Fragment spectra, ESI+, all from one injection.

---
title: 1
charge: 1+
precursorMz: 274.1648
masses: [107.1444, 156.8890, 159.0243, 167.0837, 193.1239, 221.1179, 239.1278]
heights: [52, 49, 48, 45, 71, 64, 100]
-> Composition C13H24NO5+; not identified further. This scan alone may not settle the call. Eluted at 218 s. Collision energy 30.

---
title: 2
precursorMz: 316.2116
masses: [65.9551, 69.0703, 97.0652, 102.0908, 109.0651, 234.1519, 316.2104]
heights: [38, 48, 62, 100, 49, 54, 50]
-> Tentative composition C16H30NO5+. Estimated probability 0.83. The spectrum may be mixed. Eluted at 218 s. Collision energy 30.
Fragment ions: 69.0703 C5H9+ | 97.0652 C6H9O+ | 102.0908 C5H12NO+ | 109.0651 C7H9O+ | 316.2104 precursor
Ranked candidates: COCCOCC1(CNC(=O)C2CCCC2)CC(O)C(O)C1 as [M+H]+, p=8% | COC1C(=O)CCC(C)(O)C1(O)C1(C)OC1CC=C(C)C as [M+NH4]+, p=6% | other, p=86%

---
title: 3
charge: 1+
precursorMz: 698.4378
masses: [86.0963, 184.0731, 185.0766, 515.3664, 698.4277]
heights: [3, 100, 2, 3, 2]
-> Tentative composition C35H66NNaO9P+. Another ion of the same compound would help confirm this. Estimated probability 0.84. Eluted at 218 s. Collision energy 30.

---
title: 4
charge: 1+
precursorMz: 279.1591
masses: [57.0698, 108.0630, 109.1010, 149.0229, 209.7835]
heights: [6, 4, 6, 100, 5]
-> Likely formula C16H22O4 ([M+H]+, ion C16H23O4+). Class: Benzene and substituted derivatives. Estimated probability 0.75. Eluted at 218 s. Collision energy 30.
Fragment ions: 57.0698 C4H9+ | 109.1010 C8H13+ | 149.0229 C8H5O3+
Ranked candidates for C16H22O4 [M+H]+: Dibutyl phthalate, CCCCOC(=O)c1ccccc1C(=O)OCCCC, p=32% | Diisobutyl phthalate, CC(C)COC(=O)c1ccccc1C(=O)OCC(C)C, p=9% | Octyl hydrogen phthalate, CCCCCCCCOC(=O)c1ccccc1C(=O)O, p=4% | other, p=55%

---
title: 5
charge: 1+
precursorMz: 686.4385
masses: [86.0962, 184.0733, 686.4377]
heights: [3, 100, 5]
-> Likely the lipid PS O-30:4 (C36H64NO9P, [M+H]+). Estimated probability 0.85. Eluted at 219 s. Collision energy 30.
Fragment ions: 184.0733 C5H15NO4P+ | 686.4377 precursor

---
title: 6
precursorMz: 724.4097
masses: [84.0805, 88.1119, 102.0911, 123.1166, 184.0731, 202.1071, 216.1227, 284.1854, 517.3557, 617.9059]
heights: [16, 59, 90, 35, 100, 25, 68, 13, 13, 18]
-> Small ions: 123.1166 C9H15+, 102.0911 C5H12NO+, 88.1119 C5H14N+, 84.0805 C5H10N+. Often a marker: 84.0805 (lysine or pipecolate immonium); isomers are possible. No formula scored well. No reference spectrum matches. The spectrum may be mixed. Eluted at 219 s. Collision energy 30.

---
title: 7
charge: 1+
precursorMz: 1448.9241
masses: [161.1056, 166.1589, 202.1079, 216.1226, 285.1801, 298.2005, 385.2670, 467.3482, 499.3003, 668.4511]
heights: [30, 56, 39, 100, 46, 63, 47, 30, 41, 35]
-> Small ions: 166.1589 C11H20N+. No formula scored well. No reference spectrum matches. Eluted at 219 s. Collision energy 30.

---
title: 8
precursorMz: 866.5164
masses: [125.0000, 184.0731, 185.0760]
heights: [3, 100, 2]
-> Tentative composition C46H77NO12P+. Estimated probability 0.62. Eluted at 219 s. Collision energy 30.
Fragment ions: 184.0731 C5H15NO4P+
Ranked candidates for C46H76NO12P [M+H]+: CCC=CCC(O)C=CC=CC=CC=CC(O)C(O)CCCC(=O)OCC(COP(=O)([O-])OCC[N+](C)(C)C)OC(=O)CCCCCCCCc1oc(CCC)c(C)c1C, p=22% | CCC=CCC(O)C=CC=CC=CC=CC(O)C(O)CCCC(=O)OC(COC(=O)CCCCCCCCc1oc(CCC)c(C)c1C)COP(=O)([O-])OCC[N+](C)(C)C, p=20% | other, p=58%

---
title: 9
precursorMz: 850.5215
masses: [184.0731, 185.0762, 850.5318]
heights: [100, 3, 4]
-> Tentative composition C46H77NO11P+. Estimated probability 0.82. Eluted at 219 s. Collision energy 30.
Fragment ions: 184.0731 C5H15NO4P+

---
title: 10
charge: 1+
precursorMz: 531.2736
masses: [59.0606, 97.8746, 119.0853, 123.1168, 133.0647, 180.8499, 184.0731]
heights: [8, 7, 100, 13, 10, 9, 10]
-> Small ions: 123.1168 C9H15+, 119.0853 C9H11+, 59.0606 C2H7N2+. No formula scored well. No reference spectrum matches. The spectrum may be mixed. Eluted at 220 s. Collision energy 30.

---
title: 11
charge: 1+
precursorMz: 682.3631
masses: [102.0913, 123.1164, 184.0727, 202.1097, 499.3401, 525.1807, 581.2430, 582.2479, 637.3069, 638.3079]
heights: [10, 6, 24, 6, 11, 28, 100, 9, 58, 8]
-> Small ions: 123.1164 C9H15+, 102.0913 C5H12NO+. No formula scored well. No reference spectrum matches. Eluted at 220 s. Collision energy 30.

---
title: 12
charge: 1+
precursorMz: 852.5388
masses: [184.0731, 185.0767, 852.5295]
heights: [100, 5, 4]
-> Tentative composition C46H79NO11P+. Class: Glycerophospholipids. Estimated probability 0.81. Eluted at 221 s. Collision energy 30.
Fragment ions: 184.0731 C5H15NO4P+ | 852.5295 precursor

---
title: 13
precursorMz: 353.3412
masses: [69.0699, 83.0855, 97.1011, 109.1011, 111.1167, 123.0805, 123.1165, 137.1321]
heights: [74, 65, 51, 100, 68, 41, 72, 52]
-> Likely formula C23H44O2 ([M+H]+, ion C23H45O2+). Estimated probability 0.73. The spectrum may be mixed. Eluted at 221 s. Collision energy 30.
Fragment ions: 69.0699 C5H9+ | 83.0855 C6H11+ | 97.1011 C7H13+ | 109.1011 C8H13+ | 111.1167 C8H15+ | 123.0805 C8H11O+ | 123.1165 C9H15+ | 137.1321 C10H17+

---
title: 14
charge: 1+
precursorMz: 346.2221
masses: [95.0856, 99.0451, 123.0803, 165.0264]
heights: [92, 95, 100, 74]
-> Tentative composition C17H32NO6+. This scan alone may not settle the call. Estimated probability 0.84. Eluted at 221 s. Collision energy 30.
Fragment ions: 95.0856 C7H11+ | 123.0803 C8H11O+

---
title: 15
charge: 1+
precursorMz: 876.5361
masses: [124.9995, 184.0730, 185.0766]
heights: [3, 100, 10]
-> Tentative composition C46H80NNaO11P+. Another ion of the same compound would help confirm this. Estimated probability 0.65. Eluted at 221 s. Collision energy 30.

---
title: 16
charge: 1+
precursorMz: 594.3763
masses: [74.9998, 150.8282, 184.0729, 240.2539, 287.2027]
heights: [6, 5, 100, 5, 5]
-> Likely the lipid PC 21:1;O (C29H56NO9P, [M+H]+). Estimated probability 0.72. Eluted at 221 s. Collision energy 30.
Fragment ions: 184.0729 C5H15NO4P+

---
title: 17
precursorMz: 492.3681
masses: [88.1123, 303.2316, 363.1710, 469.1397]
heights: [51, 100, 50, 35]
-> Tentative composition C29H50NO5+. Estimated probability 0.64. The spectrum may be mixed. Eluted at 221 s. Collision energy 30.
Fragment ions: 88.1123 C5H14N+ | 303.2316 C20H31O2+
Ranked candidates for C29H49NO5 [M+H]+: Lipstatin, CCCCCC=CCC=CCC(CC1OC(=O)C1CCCCCC)OC(=O)C(CC(C)C)NC=O, p=18% | other, p=82%

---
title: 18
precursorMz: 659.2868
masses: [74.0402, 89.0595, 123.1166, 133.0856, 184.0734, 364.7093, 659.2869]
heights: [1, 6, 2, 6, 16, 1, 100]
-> Small ions: 133.0856 C6H13O3+, 123.1166 C9H15+, 89.0595 C4H9O2+. Often a marker: 133.0856 (polyethylene glycol unit), 89.0595 (polyethylene glycol unit); isomers are possible. No formula scored well. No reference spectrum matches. Eluted at 221 s. Collision energy 30.

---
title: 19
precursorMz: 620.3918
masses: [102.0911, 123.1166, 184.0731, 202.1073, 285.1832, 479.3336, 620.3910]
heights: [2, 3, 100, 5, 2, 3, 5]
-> Tentative composition C31H59NO9P+. Eluted at 222 s. Collision energy 30.
Fragment ions: 184.0731 C5H15NO4P+ | 202.1073 C9H16NO4+ | 620.3910 precursor

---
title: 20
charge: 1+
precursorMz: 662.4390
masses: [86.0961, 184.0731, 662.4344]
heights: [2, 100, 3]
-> Likely the lipid PS O-28:2 (C34H64NO9P, [M+H]+). Estimated probability 0.74. Eluted at 222 s. Collision energy 30.
Fragment ions: 184.0731 C5H15NO4P+ | 662.4344 precursor

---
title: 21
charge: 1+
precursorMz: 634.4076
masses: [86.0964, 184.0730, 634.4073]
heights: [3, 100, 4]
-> Likely the lipid PS 26:0 (C32H62NO10P, [M+H-H2O]+). Estimated probability 0.72. Eluted at 222 s. Collision energy 30.
Fragment ions: 184.0730 C5H15NO4P+ | 634.4073 precursor

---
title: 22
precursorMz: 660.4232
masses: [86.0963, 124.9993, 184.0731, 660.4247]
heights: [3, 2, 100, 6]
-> A weak lead: PS 28:1, C34H64NO10P, [M+H-H2O]+. This scan alone may not settle the call. Estimated probability 0.65. Eluted at 222 s. Collision energy 30.
Fragment ions: 184.0731 C5H15NO4P+ | 660.4247 precursor

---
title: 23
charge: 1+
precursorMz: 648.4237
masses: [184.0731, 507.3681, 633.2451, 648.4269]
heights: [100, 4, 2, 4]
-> Tentative composition C33H63NO9P+. Estimated probability 0.52. Eluted at 222 s. Collision energy 30.
Fragment ions: 184.0731 C5H15NO4P+ | 507.3681 C30H51O6+ | 648.4269 precursor

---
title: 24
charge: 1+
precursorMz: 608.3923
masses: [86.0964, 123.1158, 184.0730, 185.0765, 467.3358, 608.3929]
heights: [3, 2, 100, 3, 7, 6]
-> A weak lead: PC 22:1;O, C30H58NO9P, [M+H]+. Estimated probability 0.76. Eluted at 222 s. Collision energy 30.
Fragment ions: 184.0730 C5H15NO4P+ | 467.3358 C27H47O6+ | 608.3929 precursor

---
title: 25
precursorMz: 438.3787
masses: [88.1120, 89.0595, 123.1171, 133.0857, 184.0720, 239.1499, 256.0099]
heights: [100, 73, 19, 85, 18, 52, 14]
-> Tentative composition C23H52NO6+. This scan alone may not settle the call. Estimated probability 0.73. The spectrum may be mixed. Eluted at 222 s. Collision energy 30.
Fragment ions: 123.1171 C9H15+

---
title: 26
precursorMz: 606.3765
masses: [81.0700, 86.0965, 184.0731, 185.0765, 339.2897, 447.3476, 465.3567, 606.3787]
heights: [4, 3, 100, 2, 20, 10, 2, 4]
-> Likely formula C30H56NO9P ([M+H]+, ion C30H57NO9P+). Class: Glycerophospholipids. Estimated probability 0.76. Eluted at 222 s. Collision energy 30.
Fragment ions: 81.0700 C6H9+ | 184.0731 C5H15NO4P+ | 339.2897 C21H39O3+ | 606.3787 precursor

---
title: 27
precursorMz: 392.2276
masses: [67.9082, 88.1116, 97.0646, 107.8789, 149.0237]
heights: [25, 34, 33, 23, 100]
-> Tentative composition C18H34NO8+. This scan alone may not settle the call. Estimated probability 0.78. Eluted at 222 s. Collision energy 30.
Fragment ions: 88.1116 C5H14N+ | 97.0646 C6H9O+ | 149.0237 C8H5O3+

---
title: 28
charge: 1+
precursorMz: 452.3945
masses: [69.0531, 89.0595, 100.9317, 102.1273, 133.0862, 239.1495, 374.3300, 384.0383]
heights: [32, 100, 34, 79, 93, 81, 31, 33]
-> Tentative composition C24H54NO6+. Estimated probability 0.85. The spectrum may be mixed. Eluted at 223 s. Collision energy 30.

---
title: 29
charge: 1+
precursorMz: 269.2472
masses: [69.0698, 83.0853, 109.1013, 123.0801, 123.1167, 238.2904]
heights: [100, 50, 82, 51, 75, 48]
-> Tentative composition C17H33O2+. Estimated probability 0.73. The spectrum may be mixed. Eluted at 223 s. Collision energy 30.
Fragment ions: 69.0698 C5H9+ | 83.0853 C6H11+ | 109.1013 C8H13+ | 123.0801 C8H11O+ | 123.1167 C9H15+

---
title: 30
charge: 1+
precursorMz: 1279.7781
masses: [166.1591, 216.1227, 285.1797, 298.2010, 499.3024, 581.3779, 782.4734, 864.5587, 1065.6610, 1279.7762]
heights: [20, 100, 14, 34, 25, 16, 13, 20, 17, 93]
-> Small ions: 166.1591 C11H20N+. No formula scored well. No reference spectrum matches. Eluted at 223 s. Collision energy 30.

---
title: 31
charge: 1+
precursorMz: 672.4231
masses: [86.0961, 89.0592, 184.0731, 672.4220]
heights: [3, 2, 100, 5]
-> Likely formula C35H62NO9P ([M+H]+, ion C35H63NO9P+). Class: Glycerophospholipids. Estimated probability 0.85. Eluted at 223 s. Collision energy 30.
Fragment ions: 184.0731 C5H15NO4P+ | 672.4220 precursor

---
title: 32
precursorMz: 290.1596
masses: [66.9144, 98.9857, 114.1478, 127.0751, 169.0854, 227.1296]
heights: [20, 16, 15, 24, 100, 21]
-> Likely formula C13H20O6 ([M+NH4]+, ion C13H24NO6+). This scan alone may not settle the call. Estimated probability 0.79. Eluted at 224 s. Collision energy 30.
Fragment ions: 127.0751 C7H11O2+ | 169.0854 C9H13O3+

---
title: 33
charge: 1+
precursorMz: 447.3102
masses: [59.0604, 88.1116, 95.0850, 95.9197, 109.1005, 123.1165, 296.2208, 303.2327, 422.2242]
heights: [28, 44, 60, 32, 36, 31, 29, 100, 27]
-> Tentative composition C27H43O5+. Eluted at 224 s. Collision energy 30.

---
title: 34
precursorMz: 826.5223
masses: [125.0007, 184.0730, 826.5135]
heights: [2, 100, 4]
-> Tentative composition C44H77NO11P+. Estimated probability 0.57. Eluted at 224 s. Collision energy 30.
Fragment ions: 184.0730 C5H15NO4P+ | 826.5135 precursor

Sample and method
Organism or sample type: Caenorhabditis elegans
Instrument: Thermo Orbitrap ID-X Tribrid
Material: whole worms (day 1 adults)
Method: positive mode lipidomics, C18
Medium: NGM plates with OP50, 51 mM NaCl
Time: day 1 adult
Genotype: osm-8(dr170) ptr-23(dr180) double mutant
Sample: sample source: C.Elegans tissue
Title: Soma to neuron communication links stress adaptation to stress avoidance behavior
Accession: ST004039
